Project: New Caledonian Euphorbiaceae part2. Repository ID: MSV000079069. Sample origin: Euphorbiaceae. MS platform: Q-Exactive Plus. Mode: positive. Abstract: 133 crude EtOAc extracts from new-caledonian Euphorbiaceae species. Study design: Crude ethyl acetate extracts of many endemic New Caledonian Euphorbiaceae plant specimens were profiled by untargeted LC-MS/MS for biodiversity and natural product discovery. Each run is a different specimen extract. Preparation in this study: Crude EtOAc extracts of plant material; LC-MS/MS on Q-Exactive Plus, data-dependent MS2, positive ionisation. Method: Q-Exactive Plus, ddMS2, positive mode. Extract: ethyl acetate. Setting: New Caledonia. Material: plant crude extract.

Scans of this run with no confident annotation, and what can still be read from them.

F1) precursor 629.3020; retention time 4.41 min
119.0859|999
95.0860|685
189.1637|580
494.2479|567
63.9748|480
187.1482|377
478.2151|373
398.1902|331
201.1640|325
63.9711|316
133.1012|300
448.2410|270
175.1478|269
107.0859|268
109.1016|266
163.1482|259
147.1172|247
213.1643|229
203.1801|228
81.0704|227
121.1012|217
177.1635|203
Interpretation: Fragments with one fitting formula: 163.1482 C12H19+, 147.1172 C11H15+, 133.1012 C10H13+, 119.0859 C9H11+, 109.1016 C8H13+, 107.0859 C8H11+, 95.0860 C7H11+, 81.0704 C6H9+.

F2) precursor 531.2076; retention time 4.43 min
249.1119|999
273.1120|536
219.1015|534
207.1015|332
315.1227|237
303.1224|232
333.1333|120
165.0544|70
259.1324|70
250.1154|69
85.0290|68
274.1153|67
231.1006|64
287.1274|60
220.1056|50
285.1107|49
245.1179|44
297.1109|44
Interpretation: Fragments with one fitting formula: 85.0290 C4H5O2+.

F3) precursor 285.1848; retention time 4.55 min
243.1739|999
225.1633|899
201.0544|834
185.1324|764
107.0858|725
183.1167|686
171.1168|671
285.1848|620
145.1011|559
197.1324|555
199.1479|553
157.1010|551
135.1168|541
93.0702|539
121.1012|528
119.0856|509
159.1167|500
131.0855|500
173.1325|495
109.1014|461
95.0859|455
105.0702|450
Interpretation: Fragments with one fitting formula: 173.1325 C13H17+, 171.1168 C13H15+, 159.1167 C12H15+, 157.1010 C12H13+, 145.1011 C11H13+, 135.1168 C10H15+, 131.0855 C10H11+, 119.0856 C9H11+, 109.1014 C8H13+, 107.0858 C8H11+, 105.0702 C8H9+, 95.0859 C7H11+, 93.0702 C7H9+.

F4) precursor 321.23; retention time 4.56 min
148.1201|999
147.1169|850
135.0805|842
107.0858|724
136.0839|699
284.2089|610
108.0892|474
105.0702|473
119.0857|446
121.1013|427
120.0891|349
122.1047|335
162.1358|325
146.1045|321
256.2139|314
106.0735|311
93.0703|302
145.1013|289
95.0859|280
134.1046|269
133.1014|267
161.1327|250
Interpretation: Fragments with one fitting formula: 161.1327 C12H17+, 147.1169 C11H15+, 145.1013 C11H13+, 133.1014 C10H13+, 119.0857 C9H11+, 107.0858 C8H11+, 105.0702 C8H9+, 95.0859 C7H11+, 93.0703 C7H9+.

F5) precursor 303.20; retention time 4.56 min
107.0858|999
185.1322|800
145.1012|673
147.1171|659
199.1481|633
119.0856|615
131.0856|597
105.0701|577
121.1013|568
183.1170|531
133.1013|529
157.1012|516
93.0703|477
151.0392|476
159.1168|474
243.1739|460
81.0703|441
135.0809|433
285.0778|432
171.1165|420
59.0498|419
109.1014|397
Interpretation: Fragments with one fitting formula: 109.1014 C8H13+, 93.0703 C7H9+, 81.0703 C6H9+.

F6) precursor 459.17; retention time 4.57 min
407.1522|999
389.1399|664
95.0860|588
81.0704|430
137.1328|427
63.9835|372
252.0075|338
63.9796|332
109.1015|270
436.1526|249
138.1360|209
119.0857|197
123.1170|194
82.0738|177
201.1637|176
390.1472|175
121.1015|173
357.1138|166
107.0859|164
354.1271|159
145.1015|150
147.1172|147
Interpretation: Fragments with one fitting formula: 147.1172 C11H15+, 145.1015 C11H13+, 137.1328 C10H17+, 123.1170 C9H15+, 119.0857 C9H11+, 109.1015 C8H13+, 107.0859 C8H11+, 95.0860 C7H11+, 81.0704 C6H9+.

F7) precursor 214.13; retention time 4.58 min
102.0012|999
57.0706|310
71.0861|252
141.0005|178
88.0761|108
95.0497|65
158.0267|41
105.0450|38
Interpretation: No annotation.

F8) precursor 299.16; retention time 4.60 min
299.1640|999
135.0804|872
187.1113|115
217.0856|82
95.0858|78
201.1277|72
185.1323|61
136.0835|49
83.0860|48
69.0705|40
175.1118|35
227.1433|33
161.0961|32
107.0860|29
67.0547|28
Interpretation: Fragments with one fitting formula: 135.0804 C9H11O+, 95.0858 C7H11+, 83.0860 C6H11+.

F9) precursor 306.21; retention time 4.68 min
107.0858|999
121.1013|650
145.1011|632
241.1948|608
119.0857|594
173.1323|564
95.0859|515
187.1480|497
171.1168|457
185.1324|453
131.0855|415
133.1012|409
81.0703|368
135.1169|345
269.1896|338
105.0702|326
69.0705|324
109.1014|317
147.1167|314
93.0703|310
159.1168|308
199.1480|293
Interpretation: Fragments with one fitting formula: 105.0702 C8H9+, 95.0859 C7H11+, 93.0703 C7H9+, 81.0703 C6H9+, 69.0705 C5H9+.

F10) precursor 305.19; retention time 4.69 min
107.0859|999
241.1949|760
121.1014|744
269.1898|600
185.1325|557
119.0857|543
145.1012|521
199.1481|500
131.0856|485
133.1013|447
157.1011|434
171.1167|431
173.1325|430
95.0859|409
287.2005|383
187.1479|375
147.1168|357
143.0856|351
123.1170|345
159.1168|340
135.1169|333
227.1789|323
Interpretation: Fragments with one fitting formula: 173.1325 C13H17+, 171.1167 C13H15+, 159.1168 C12H15+, 157.1011 C12H13+, 147.1168 C11H15+, 145.1012 C11H13+, 143.0856 C11H11+, 135.1169 C10H15+, 133.1013 C10H13+, 131.0856 C10H11+, 123.1170 C9H15+, 119.0857 C9H11+, 107.0859 C8H11+, 95.0859 C7H11+.

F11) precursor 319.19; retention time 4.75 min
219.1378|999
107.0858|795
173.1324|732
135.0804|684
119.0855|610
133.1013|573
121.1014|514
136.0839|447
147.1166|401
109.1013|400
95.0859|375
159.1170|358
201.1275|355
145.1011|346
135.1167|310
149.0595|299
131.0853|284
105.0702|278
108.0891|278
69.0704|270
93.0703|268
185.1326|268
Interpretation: Fragments with one fitting formula: 173.1324 C13H17+, 159.1170 C12H15+, 147.1166 C11H15+, 145.1011 C11H13+, 135.1167 C10H15+, 135.0804 C9H11O+, 133.1013 C10H13+, 131.0853 C10H11+, 119.0855 C9H11+, 109.1013 C8H13+, 107.0858 C8H11+, 105.0702 C8H9+, 95.0859 C7H11+, 93.0703 C7H9+, 69.0704 C5H9+.

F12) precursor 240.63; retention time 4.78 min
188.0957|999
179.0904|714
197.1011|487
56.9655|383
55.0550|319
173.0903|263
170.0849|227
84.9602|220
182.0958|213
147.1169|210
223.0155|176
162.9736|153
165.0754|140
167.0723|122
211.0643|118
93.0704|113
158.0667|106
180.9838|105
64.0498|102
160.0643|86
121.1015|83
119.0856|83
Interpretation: Unassigned.

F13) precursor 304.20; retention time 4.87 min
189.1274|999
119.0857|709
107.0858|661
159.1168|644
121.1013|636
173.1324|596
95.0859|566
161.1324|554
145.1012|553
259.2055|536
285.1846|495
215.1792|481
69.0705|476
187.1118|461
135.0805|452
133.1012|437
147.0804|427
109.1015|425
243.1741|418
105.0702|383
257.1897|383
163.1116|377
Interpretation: Ion formula probably C19H27O3+. The selected precursor is its M+1 isotope peak.

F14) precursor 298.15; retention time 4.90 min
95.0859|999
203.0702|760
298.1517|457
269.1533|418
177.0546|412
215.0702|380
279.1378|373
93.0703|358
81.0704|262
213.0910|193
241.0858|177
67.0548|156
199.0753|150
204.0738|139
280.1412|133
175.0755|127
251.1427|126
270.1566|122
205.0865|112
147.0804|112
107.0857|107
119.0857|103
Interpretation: Fragments with one fitting formula: 95.0859 C7H11+, 93.0703 C7H9+, 81.0704 C6H9+, 67.0548 C5H7+.

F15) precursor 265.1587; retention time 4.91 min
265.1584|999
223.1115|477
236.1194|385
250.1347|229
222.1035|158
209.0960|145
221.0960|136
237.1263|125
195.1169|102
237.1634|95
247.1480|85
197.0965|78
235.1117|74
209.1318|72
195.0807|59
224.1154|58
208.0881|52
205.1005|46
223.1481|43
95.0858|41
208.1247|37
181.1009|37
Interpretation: Fragments with one fitting formula: 95.0858 C7H11+.

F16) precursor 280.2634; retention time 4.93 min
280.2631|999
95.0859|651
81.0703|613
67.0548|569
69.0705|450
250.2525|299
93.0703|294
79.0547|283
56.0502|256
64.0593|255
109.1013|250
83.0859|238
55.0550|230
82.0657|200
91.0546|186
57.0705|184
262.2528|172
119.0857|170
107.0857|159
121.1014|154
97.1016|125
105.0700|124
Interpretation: Fragments with one fitting formula: 109.1013 C8H13+, 107.0857 C8H11+, 97.1016 C7H13+, 95.0859 C7H11+, 93.0703 C7H9+, 83.0859 C6H11+, 82.0657 C5H8N+, 81.0703 C6H9+, 79.0547 C6H7+, 69.0705 C5H9+, 67.0548 C5H7+.

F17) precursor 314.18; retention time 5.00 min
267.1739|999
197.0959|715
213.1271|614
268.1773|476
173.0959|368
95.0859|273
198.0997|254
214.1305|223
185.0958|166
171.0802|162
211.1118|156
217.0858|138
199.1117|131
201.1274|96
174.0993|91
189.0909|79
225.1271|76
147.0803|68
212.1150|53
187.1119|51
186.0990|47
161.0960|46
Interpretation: Fragments with one fitting formula: 95.0859 C7H11+.

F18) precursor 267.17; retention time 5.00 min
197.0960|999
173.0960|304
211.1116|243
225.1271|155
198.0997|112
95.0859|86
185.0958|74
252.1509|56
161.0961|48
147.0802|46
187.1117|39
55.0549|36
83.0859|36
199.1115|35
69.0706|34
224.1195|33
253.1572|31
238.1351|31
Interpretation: Fragments with one fitting formula: 95.0859 C7H11+.

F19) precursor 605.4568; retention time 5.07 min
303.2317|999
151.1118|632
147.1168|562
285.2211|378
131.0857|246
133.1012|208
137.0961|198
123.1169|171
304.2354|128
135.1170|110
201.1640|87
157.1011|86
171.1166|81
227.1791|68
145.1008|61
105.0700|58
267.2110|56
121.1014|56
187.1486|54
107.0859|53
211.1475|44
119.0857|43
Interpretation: Possibly a dimer of the ion at 303.2317. Fragments with one fitting formula: 171.1166 C13H15+, 157.1011 C12H13+, 151.1118 C10H15O+, 147.1168 C11H15+, 137.0961 C9H13O+, 135.1170 C10H15+, 133.1012 C10H13+, 131.0857 C10H11+, 123.1169 C9H15+, 107.0859 C8H11+, 105.0700 C8H9+.

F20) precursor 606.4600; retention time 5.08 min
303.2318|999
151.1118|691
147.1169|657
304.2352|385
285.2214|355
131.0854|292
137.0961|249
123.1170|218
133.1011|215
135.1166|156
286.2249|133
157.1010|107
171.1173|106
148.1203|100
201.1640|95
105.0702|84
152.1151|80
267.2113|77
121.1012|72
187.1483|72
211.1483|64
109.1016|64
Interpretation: Ion formula C40H61O4+; adduct and structure open. The selected precursor is its M+1 isotope peak.

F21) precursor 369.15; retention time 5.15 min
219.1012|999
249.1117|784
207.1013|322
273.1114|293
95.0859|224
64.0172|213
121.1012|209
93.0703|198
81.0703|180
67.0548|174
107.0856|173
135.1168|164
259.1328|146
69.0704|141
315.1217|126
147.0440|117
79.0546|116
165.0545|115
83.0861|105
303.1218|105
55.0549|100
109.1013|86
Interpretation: Fragments with one fitting formula: 135.1168 C10H15+, 109.1013 C8H13+, 107.0856 C8H11+, 95.0859 C7H11+, 93.0703 C7H9+, 83.0861 C6H11+, 81.0703 C6H9+, 79.0546 C6H7+, 69.0704 C5H9+, 67.0548 C5H7+.

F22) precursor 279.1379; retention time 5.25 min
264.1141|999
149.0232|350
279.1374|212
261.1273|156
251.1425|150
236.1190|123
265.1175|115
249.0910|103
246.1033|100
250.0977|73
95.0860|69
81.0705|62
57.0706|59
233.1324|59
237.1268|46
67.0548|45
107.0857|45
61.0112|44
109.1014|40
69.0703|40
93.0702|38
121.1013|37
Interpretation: Fragments with one fitting formula: 95.0860 C7H11+, 81.0705 C6H9+.
